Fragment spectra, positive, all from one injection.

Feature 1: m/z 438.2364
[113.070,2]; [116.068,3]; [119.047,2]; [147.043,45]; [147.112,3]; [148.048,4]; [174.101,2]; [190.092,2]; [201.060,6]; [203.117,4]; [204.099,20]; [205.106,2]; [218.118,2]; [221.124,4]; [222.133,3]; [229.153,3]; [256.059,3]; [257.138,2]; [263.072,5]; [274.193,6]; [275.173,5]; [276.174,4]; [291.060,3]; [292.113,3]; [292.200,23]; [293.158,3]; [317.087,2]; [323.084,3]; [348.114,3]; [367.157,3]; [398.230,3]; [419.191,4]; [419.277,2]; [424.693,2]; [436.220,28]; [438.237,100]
Likely Dicoumaroyl Spermidine, O=C(C=Cc1ccc(O)cc1)NCCCCNCCCNC(=O)C=Cc1ccc(O)cc1 or a close isomer (C25H31N3O4, [M+H]+). Confidence 0.75. Observed at 3.0 min.
Peak assignments: 438.237: C25H32N3O4+ (precursor) | 398.230: C24H32NO4+ loss of CN2 | 292.200: C16H26N3O2+ | 292.113: C22H14N+ | 276.174: C20H22N+ | 275.173: C16H23N2O2+ | 263.072: C17H11O3+ | 256.059: C14H10NO4+ | 229.153: C11H21N2O3+ | 218.118: C13H16NO2+ | 204.099: C7H14N3O4+ | 203.117: C12H15N2O+ | 174.101: C10H12N3+ | 147.112: C6H15N2O2+ | 147.043: C9H7O2+ | 113.070: C5H9N2O+
Chance of each structure for C25H31N3O4 [M+H]+: Dicoumaroyl Spermidine, O=C(C=Cc1ccc(O)cc1)NCCCCNCCCNC(=O)C=Cc1ccc(O)cc1, p=0.49 | O=C1CC(c2ccc(O)cc2)NCCCN(C(=O)C=Cc2ccc(O)cc2)CCCCN1, p=0.18 | not listed, p=0.33

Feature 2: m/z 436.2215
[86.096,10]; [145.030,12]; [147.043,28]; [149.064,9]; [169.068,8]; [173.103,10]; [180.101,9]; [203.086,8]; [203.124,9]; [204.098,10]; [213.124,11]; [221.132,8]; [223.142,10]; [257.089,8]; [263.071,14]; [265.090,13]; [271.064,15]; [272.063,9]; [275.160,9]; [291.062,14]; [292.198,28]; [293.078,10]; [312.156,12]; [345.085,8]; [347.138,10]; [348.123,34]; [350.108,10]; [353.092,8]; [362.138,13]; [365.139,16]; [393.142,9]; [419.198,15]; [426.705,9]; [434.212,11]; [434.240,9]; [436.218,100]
Ion formula probably C25H30N3O4+. A better scan would help confirm this. Confidence 0.78. Observed at 3.0 min.
Peak assignments: 436.218: C25H30N3O4+ (precursor) | 419.198: C25H27N2O4+ loss of NH3 | 362.138: C22H20NO4+ loss of C3H10N2 | 348.123: C21H18NO4+ loss of C4H12N2 | 347.138: C21H19N2O3+ loss of C4H11NO | 312.156: C19H22NO3+ | 293.078: C18H13O4+ | 291.062: C18H11O4+ | 263.071: C17H11O3+ | 257.089: C14H13N2O3+ | 223.142: C12H19N2O2+ | 221.132: C17H17+ | 213.124: C10H17N2O3+ | 204.098: C7H14N3O4+ | 203.086: C16H11+ | 180.101: C10H14NO2+ | 147.043: C9H7O2+ | 86.096: C5H12N+

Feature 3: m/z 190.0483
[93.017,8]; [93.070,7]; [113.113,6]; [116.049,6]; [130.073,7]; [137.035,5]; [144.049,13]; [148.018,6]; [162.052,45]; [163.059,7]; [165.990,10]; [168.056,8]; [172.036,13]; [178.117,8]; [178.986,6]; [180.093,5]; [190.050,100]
Ion formula probably C10H8NO3+. Observed at 3.1 min.

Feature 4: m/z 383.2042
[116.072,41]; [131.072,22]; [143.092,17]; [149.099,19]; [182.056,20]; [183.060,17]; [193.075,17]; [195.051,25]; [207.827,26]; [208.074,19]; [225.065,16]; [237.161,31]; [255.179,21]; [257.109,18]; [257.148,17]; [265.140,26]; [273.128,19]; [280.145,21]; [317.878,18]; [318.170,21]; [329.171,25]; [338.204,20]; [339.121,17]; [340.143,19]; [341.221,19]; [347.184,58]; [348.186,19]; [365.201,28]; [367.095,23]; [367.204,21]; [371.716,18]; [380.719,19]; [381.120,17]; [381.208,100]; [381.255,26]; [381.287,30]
Ion formula probably C20H31O7+. A better scan would help confirm this. Some main peaks are unassigned, so the spectrum may be mixed. Observed at 3.1 min.

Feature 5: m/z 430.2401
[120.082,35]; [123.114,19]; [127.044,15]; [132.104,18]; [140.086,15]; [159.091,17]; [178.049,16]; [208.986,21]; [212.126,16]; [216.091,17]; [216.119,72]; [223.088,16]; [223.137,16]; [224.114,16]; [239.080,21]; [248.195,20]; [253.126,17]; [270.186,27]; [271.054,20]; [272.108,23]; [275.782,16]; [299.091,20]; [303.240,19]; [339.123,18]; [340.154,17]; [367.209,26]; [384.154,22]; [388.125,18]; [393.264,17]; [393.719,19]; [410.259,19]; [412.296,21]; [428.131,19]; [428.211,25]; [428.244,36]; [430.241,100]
Composition C21H36NO8+; not identified further. A better scan would help confirm this. Some main peaks are unassigned, so the spectrum may be mixed. Observed at 3.1 min.

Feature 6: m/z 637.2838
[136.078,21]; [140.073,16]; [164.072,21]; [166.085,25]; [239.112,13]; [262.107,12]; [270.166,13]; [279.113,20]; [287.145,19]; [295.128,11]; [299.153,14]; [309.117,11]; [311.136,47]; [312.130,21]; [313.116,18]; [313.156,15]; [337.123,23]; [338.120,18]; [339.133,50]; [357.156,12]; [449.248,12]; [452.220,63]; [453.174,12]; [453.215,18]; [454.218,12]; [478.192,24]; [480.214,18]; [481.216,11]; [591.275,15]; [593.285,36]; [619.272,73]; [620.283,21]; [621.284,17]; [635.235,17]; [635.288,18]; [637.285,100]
Likely formula C33H40N4O9 ([M+H]+, ion C33H41N4O9+). A better scan would help confirm this. Confidence 0.87. Observed at 3.1 min.
Peak assignments: 637.285: C33H41N4O9+ (precursor) | 619.272: C33H39N4O8+ loss of H2O | 591.275: C32H39N4O7+ loss of CH2O2 | 453.174: C23H25N4O6+ | 339.133: C19H19N2O4+ | 312.130: C11H22NO9+ | 295.128: C14H19N2O5+ | 287.145: C9H23N2O8+ | 279.113: C17H15N2O2+ | 270.166: C9H24N3O6+ | 262.107: C14H16NO4+ | 166.085: C9H12NO2+

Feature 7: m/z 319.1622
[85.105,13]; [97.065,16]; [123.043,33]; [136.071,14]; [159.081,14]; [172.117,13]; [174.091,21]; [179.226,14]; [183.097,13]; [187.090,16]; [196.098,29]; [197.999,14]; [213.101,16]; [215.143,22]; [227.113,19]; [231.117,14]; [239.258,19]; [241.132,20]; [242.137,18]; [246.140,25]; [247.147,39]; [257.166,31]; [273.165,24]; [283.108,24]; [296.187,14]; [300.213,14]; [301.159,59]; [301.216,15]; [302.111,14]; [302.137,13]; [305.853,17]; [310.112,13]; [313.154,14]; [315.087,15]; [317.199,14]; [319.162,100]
Ion formula probably C17H23N2O4+. A better scan would help confirm this. Observed at 3.1 min.

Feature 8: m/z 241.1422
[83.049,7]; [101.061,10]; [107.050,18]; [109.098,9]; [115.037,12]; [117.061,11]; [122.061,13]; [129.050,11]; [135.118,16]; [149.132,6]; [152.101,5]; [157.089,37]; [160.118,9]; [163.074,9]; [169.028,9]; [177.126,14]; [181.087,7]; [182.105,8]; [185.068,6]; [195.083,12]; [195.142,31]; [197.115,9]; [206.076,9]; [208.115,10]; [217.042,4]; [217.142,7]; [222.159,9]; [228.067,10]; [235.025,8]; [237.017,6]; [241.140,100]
Neutral losses: CH2O2 + H2O to 177.126. By mass alone: 149.132 C11H17+, 101.061 C5H9O2+. Observed at 3.1 min.

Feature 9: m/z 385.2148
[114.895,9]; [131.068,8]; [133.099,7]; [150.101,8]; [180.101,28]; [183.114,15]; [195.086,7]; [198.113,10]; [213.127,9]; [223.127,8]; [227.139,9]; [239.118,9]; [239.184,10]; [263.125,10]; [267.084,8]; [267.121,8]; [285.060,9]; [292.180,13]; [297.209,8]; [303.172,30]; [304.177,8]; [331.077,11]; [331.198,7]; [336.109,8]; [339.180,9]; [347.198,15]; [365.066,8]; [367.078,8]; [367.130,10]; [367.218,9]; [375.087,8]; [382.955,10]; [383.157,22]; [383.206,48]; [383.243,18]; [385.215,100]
Ion formula probably C22H29N2O4+. A better scan would help confirm this. Observed at 3.2 min.

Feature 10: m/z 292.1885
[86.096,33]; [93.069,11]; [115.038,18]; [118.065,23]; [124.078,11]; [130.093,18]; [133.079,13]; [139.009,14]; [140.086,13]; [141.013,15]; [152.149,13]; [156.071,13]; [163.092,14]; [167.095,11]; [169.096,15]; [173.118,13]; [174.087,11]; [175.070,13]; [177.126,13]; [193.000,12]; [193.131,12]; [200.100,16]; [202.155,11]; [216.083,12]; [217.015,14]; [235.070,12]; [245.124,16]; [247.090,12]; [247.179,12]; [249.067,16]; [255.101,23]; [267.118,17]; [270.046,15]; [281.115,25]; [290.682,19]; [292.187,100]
Ion formula probably C17H26NO3+. A better scan would help confirm this. Some main peaks are unassigned, so the spectrum may be mixed. Observed at 3.2 min.

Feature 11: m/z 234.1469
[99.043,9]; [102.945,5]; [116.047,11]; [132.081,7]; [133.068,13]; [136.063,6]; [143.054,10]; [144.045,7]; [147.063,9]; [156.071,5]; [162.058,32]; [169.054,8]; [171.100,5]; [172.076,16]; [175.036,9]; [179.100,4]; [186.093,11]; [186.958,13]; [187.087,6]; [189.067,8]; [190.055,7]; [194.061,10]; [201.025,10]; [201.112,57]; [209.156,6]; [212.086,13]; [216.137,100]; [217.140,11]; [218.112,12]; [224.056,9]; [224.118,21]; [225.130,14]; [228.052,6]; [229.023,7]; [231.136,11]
Ion formula probably C14H20NO2+. Some main peaks are unassigned, so the spectrum may be mixed. Observed at 3.2 min.

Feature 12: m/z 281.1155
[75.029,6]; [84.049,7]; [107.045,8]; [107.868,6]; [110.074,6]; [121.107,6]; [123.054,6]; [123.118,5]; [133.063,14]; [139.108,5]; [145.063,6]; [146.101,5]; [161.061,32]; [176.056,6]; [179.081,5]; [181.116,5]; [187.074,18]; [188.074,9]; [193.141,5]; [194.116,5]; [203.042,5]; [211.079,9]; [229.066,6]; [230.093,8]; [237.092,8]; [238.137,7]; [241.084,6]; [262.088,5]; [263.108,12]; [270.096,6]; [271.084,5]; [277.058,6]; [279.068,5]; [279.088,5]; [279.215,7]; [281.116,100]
Ion formula probably C18H17O3+. Observed at 3.3 min.

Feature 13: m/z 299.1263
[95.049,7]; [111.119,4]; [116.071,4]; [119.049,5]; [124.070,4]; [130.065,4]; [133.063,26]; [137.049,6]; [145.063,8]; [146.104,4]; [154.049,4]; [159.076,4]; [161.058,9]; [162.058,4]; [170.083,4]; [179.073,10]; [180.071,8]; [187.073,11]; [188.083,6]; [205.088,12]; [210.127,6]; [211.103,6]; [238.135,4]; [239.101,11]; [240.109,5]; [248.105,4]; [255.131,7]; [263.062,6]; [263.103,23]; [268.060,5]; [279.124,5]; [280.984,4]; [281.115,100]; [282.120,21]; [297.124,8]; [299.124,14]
Likely formula C18H18O4 ([M+H]+, ion C18H19O4+). Confidence 0.87. Observed at 3.3 min.
Peak assignments: 299.124: C18H19O4+ (precursor) | 281.115: C18H17O3+ loss of H2O | 145.063: C10H9O+ | 133.063: C9H9O+ | 119.049: C8H7O+ | 95.049: C6H7O+
Chance of each structure for C18H18O4 [M+H]+: Enterolactone, O=C1OCC(Cc2cccc(O)c2)C1Cc1cccc(O)c1, p=0.26 | not listed, p=0.74

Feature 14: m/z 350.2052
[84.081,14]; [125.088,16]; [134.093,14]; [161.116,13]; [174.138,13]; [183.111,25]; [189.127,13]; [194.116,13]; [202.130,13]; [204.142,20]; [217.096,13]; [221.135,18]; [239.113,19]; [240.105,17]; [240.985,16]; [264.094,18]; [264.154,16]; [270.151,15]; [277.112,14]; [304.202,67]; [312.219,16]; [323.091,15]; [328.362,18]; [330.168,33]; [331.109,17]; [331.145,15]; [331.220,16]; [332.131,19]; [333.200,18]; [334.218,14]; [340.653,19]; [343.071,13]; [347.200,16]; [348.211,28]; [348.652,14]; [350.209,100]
Ion formula probably C18H28N3O4+. A better scan would help confirm this. Some main peaks are unassigned, so the spectrum may be mixed. Observed at 3.3 min.

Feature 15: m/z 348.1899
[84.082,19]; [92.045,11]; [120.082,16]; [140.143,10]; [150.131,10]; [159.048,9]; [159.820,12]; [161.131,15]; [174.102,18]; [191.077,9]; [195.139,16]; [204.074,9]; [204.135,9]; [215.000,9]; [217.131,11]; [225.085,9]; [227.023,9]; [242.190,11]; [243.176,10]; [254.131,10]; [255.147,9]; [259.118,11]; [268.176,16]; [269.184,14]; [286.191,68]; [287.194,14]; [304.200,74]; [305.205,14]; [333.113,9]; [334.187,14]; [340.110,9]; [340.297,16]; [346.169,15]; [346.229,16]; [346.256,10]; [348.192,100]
Neutral losses: CO2 to 304.200. By mass alone: 140.143 C9H18N+. Formula candidates: C18H26N3O4+ (score 0.13, explains 63%). Observed at 3.3 min.

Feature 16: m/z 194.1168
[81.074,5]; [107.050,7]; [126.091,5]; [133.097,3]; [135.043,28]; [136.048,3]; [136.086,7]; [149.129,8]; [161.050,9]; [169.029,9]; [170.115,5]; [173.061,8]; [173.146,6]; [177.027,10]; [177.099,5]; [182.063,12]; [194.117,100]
Likely formula C11H15NO2 ([M+H]+, ion C11H16NO2+). Observed at 3.3 min.

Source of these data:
Organism or sample type: Mus musculus
Instrument: maXis
Time: 6 months
Method: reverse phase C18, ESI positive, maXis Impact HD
Antibiotics: none
Material: feces
Strain: C57Bl/6
Treatment: normal chow diet
Extract: ethanol-water (9:1)
Project: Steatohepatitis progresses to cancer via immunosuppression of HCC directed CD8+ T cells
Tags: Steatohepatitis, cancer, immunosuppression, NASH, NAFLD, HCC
